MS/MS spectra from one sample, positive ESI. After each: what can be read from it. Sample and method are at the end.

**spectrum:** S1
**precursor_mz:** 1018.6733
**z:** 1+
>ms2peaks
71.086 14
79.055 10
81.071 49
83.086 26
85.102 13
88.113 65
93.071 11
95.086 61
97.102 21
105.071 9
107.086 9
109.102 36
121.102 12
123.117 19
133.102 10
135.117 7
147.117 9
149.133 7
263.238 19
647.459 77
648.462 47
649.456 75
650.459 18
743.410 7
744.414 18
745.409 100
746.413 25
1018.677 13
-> Low-mass fragments fit 149.133 C11H17+, 135.117 C10H15+, 133.102 C10H13+, 123.117 C9H15+, 121.102 C9H13+, 109.102 C8H13+, 107.086 C8H11+, 105.071 C8H9+, 97.102 C7H13+, 95.086 C7H11+, 93.071 C7H9+, 88.113 C5H14N+, 85.102 C6H13+, 83.086 C6H11+, 81.071 C6H9+, 79.055 C6H7+, 71.086 C5H11+. No confident formula. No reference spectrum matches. Retention 963 s.

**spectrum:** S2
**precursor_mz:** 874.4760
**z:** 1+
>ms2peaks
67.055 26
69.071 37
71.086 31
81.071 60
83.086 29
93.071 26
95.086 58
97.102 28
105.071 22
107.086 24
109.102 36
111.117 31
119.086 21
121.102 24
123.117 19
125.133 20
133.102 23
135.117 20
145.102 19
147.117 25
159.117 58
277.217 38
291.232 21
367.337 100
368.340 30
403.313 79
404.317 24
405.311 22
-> Low-mass fragments fit 159.117 C12H15+, 145.102 C11H13+, 135.117 C10H15+, 133.102 C10H13+, 125.133 C9H17+, 123.117 C9H15+, 121.102 C9H13+, 119.086 C9H11+, 111.117 C8H15+, 109.102 C8H13+, 107.086 C8H11+, 105.071 C8H9+, 97.102 C7H13+, 95.086 C7H11+, 93.071 C7H9+, 83.086 C6H11+, 81.071 C6H9+, 71.086 C5H11+, 69.071 C5H9+, 67.055 C5H7+. No confident formula. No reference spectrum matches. Retention 964 s.

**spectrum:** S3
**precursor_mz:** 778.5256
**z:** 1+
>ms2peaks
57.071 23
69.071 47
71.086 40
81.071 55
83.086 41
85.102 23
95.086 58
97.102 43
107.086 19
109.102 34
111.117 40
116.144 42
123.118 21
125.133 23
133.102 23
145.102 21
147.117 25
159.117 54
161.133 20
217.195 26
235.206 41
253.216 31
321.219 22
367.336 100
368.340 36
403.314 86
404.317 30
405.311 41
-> Low-mass fragments fit 161.133 C12H17+, 147.117 C11H15+, 145.102 C11H13+, 133.102 C10H13+, 125.133 C9H17+, 123.118 C9H15+, 116.144 C7H18N+, 111.117 C8H15+, 109.102 C8H13+, 107.086 C8H11+, 97.102 C7H13+, 95.086 C7H11+, 85.102 C6H13+, 83.086 C6H11+, 81.071 C6H9+, 71.086 C5H11+, 69.071 C5H9+, 57.071 C4H9+. No confident formula. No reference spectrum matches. Retention 965 s.

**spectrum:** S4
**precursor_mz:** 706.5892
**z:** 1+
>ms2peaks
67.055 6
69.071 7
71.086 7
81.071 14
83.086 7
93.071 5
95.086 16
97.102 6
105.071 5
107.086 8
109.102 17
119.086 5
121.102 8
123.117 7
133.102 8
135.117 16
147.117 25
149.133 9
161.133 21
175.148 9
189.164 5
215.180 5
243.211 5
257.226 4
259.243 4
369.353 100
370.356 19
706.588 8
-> Low-mass fragments fit 161.133 C12H17+, 149.133 C11H17+, 147.117 C11H15+, 135.117 C10H15+, 133.102 C10H13+, 123.117 C9H15+, 121.102 C9H13+, 109.102 C8H13+, 107.086 C8H11+, 97.102 C7H13+, 95.086 C7H11+, 83.086 C6H11+, 81.071 C6H9+, 71.086 C5H11+, 69.071 C5H9+, 67.055 C5H7+. No confident formula. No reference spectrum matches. Retention 965 s.

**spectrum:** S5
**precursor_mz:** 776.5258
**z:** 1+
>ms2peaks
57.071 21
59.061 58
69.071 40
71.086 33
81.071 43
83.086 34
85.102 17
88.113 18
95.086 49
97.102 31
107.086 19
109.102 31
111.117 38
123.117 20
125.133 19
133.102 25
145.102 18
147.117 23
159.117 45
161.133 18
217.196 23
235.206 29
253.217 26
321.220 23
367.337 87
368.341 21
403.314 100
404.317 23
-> Low-mass fragments fit 161.133 C12H17+, 159.117 C12H15+, 145.102 C11H13+, 133.102 C10H13+, 125.133 C9H17+, 123.117 C9H15+, 111.117 C8H15+, 109.102 C8H13+, 107.086 C8H11+, 97.102 C7H13+, 95.086 C7H11+, 88.113 C5H14N+, 85.102 C6H13+, 83.086 C6H11+, 81.071 C6H9+, 71.086 C5H11+, 69.071 C5H9+, 59.061 C2H7N2+, 57.071 C4H9+. No confident formula. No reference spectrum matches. Retention 966 s.

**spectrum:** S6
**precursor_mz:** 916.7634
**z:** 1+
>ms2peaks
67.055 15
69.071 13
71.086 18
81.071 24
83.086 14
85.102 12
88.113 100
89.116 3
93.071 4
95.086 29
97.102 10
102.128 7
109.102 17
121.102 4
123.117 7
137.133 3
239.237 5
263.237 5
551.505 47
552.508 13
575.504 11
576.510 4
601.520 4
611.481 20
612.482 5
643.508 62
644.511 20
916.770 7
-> Low-mass fragments fit 123.117 C9H15+, 109.102 C8H13+, 102.128 C6H16N+, 97.102 C7H13+, 95.086 C7H11+, 88.113 C5H14N+, 85.102 C6H13+, 83.086 C6H11+, 81.071 C6H9+, 71.086 C5H11+, 69.071 C5H9+, 67.055 C5H7+. No confident formula. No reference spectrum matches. Retention 966 s.

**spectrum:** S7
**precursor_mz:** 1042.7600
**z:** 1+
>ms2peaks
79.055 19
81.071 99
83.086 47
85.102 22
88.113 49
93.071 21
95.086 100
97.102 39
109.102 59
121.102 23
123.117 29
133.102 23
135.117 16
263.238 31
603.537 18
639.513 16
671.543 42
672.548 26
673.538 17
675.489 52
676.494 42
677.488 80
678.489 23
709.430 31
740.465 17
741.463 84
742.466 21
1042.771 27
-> Low-mass fragments fit 135.117 C10H15+, 133.102 C10H13+, 123.117 C9H15+, 121.102 C9H13+, 109.102 C8H13+, 97.102 C7H13+, 95.086 C7H11+, 93.071 C7H9+, 88.113 C5H14N+, 85.102 C6H13+, 83.086 C6H11+, 81.071 C6H9+, 79.055 C6H7+. No confident formula. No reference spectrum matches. Retention 966 s.

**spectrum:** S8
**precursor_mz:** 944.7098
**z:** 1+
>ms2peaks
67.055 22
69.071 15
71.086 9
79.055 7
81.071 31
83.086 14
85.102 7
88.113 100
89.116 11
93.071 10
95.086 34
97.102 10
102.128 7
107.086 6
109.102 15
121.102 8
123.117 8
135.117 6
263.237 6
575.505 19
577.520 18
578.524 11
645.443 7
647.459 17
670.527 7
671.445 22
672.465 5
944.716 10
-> Low-mass fragments fit 135.117 C10H15+, 123.117 C9H15+, 121.102 C9H13+, 109.102 C8H13+, 107.086 C8H11+, 102.128 C6H16N+, 97.102 C7H13+, 95.086 C7H11+, 93.071 C7H9+, 88.113 C5H14N+, 85.102 C6H13+, 83.086 C6H11+, 81.071 C6H9+, 79.055 C6H7+, 71.086 C5H11+, 69.071 C5H9+, 67.055 C5H7+. No confident formula. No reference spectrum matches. Retention 967 s.

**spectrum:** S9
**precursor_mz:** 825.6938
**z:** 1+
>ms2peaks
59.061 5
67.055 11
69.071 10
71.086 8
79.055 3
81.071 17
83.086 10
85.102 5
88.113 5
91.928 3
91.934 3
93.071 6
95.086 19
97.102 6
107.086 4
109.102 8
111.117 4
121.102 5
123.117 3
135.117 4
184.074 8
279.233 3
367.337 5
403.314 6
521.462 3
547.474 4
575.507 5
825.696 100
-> Low-mass fragments fit 135.117 C10H15+, 123.117 C9H15+, 121.102 C9H13+, 111.117 C8H15+, 109.102 C8H13+, 107.086 C8H11+, 97.102 C7H13+, 95.086 C7H11+, 93.071 C7H9+, 88.113 C5H14N+, 85.102 C6H13+, 83.086 C6H11+, 81.071 C6H9+, 79.055 C6H7+, 71.086 C5H11+, 69.071 C5H9+, 67.055 C5H7+, 59.061 C2H7N2+. No confident formula. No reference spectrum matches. Retention 967 s.

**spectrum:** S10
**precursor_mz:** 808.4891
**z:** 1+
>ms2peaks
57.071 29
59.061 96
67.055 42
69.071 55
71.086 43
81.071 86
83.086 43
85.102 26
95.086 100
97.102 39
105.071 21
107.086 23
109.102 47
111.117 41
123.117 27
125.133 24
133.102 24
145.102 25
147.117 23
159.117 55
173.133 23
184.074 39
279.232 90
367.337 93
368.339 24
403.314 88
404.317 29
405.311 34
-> Low-mass fragments fit 147.117 C11H15+, 145.102 C11H13+, 133.102 C10H13+, 125.133 C9H17+, 123.117 C9H15+, 111.117 C8H15+, 109.102 C8H13+, 107.086 C8H11+, 105.071 C8H9+, 97.102 C7H13+, 95.086 C7H11+, 85.102 C6H13+, 83.086 C6H11+, 81.071 C6H9+, 71.086 C5H11+, 69.071 C5H9+, 67.055 C5H7+, 59.061 C2H7N2+, 57.071 C4H9+. No confident formula. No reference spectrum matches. Retention 968 s.

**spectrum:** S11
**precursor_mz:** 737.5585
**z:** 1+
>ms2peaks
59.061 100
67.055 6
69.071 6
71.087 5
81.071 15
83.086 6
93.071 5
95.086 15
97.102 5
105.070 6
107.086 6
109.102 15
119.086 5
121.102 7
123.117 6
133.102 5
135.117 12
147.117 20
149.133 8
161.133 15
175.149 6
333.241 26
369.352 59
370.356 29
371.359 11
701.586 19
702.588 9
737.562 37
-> Mass differences fit HCl to 701.586. Low-mass fragments fit 149.133 C11H17+, 147.117 C11H15+, 135.117 C10H15+, 133.102 C10H13+, 123.117 C9H15+, 121.102 C9H13+, 109.102 C8H13+, 107.086 C8H11+, 105.070 C8H9+, 97.102 C7H13+, 95.086 C7H11+, 83.086 C6H11+, 81.071 C6H9+, 69.071 C5H9+, 67.055 C5H7+, 59.061 C2H7N2+. No confident formula. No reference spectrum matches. Retention 968 s.

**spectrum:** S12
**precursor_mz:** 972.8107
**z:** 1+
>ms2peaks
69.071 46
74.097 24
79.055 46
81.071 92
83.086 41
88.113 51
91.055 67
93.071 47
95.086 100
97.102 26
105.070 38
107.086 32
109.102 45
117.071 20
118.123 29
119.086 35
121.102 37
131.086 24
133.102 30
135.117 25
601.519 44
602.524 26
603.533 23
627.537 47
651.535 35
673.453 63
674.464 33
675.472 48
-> Low-mass fragments fit 135.117 C10H15+, 133.102 C10H13+, 131.086 C10H11+, 121.102 C9H13+, 119.086 C9H11+, 118.123 C6H16NO+, 117.071 C9H9+, 109.102 C8H13+, 107.086 C8H11+, 105.070 C8H9+, 97.102 C7H13+, 95.086 C7H11+, 93.071 C7H9+, 91.055 C7H7+, 88.113 C5H14N+, 83.086 C6H11+, 81.071 C6H9+, 79.055 C6H7+, 74.097 C4H12N+, 69.071 C5H9+. No confident formula. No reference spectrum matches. Retention 969 s.

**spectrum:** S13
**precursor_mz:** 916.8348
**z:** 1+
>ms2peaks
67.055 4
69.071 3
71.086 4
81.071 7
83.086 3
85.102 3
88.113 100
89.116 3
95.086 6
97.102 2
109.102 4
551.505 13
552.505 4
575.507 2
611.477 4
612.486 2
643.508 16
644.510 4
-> Low-mass fragments fit 95.086 C7H11+, 88.113 C5H14N+, 81.071 C6H9+. No confident formula. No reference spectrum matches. Retention 969 s.

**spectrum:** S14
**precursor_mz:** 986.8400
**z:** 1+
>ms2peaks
86.097 36 C5H12N+
88.113 97 C5H14N+
91.933 4
102.128 54 C6H16N+
103.132 15
114.103 3
130.160 4
132.139 100 C7H18NO+
132.905 17
133.142 3
-> Ion formula probably C59H113NNaO8+. Another ion of the same compound would help confirm this. Retention 971 s.

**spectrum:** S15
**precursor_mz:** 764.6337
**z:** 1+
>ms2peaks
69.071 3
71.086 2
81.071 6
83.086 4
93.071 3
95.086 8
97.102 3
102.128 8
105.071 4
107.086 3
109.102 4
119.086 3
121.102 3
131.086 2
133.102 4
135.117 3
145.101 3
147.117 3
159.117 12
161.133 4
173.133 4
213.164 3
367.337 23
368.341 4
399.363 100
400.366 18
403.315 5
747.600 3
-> Low-mass fragments fit 159.117 C12H15+, 102.128 C6H16N+, 95.086 C7H11+, 81.071 C6H9+. No confident formula. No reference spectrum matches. Retention 972 s.

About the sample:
Sample origin: Homo sapiens
Acquired on: Q-Exactive
Preparation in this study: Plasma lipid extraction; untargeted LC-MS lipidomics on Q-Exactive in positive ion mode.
Clinical group: early-stage lung cancer
Material: plasma
Method: positive mode LC-MS, Q-Exactive
Data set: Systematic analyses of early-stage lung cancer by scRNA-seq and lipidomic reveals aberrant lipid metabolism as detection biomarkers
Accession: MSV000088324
